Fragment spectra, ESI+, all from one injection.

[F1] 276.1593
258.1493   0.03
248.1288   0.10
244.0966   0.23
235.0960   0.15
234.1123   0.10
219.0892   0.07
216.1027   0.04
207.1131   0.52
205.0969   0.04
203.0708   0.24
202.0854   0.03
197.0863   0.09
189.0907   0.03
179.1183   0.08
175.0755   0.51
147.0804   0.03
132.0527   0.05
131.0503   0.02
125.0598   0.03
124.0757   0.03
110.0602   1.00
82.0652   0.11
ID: Low-mass fragments fit 110.0602 C6H8NO+, 82.0652 C5H8N+. No formula scored well. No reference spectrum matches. It comes off at 3.4 min.

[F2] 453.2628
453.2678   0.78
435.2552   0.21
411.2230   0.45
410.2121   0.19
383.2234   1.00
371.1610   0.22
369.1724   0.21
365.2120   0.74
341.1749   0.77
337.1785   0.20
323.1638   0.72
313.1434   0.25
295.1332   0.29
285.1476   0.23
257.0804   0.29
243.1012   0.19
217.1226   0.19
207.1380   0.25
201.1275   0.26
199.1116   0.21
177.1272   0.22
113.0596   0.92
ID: Low-mass fragments fit 113.0596 C6H9O2+. No formula scored well. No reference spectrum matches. It comes off at 5.0 min.

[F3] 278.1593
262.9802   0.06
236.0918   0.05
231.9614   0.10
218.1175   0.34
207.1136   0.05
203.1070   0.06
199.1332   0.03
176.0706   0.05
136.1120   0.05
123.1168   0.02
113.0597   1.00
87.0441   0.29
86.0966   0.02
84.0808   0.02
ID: Low-mass fragments fit 113.0597 C6H9O2+, 87.0441 C4H7O2+. No formula scored well. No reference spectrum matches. It comes off at 3.1 min.

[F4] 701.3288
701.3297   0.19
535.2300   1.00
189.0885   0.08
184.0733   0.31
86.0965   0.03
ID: Formula candidates: C40H44F3N4O4+ (100% of fragment height). Top candidate: [M+H]+ of C40H43F3N4O4. If C40H44F3N4O4+: peaks explained: 189.0885 C10H12F3+, 184.0733 C4H11FN3O4+. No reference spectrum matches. It comes off at 6.0 min.

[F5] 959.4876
306.1578   0.03
279.1494   0.06
278.1465   0.13
277.1430   0.12 "C16H21O4+"
260.1363   0.03
209.1163   0.03
191.1066   0.03
175.1021   0.03
174.0993   0.12
173.0962   0.24 "C12H13O+"
145.0750   0.12
144.0736   0.35
143.0703   1.00 "C7H11O3+"
136.0839   0.04
135.0804   0.08 "C9H11O+"
87.0440   0.03
ID: Tentative composition C56H72NaO12+. Another ion of the same compound would help confirm this. It comes off at 6.2 min.

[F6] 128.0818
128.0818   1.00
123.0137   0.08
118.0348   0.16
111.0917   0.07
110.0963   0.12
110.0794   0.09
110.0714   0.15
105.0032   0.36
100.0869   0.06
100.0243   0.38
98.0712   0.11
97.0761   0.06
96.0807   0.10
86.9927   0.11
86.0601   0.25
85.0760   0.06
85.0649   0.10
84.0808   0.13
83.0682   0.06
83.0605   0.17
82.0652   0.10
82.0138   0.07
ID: Ion C5H10N3O+, likely [M+H]+ of C5H9N3O; structure open. It comes off at 0.3 min.

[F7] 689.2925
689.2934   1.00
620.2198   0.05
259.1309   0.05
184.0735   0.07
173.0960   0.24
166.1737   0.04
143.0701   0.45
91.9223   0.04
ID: Low-mass fragments fit 143.0701 C7H11O3+. Formula candidates: C37H46NaO11+ (82% of fragment height). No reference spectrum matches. It comes off at 6.1 min.

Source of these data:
Sample origin: Homo sapiens
Mass spectrometer: Q Exactive
Run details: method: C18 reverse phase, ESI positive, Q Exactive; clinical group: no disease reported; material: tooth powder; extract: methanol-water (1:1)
Dataset: phase2 1000 teeth
MassIVE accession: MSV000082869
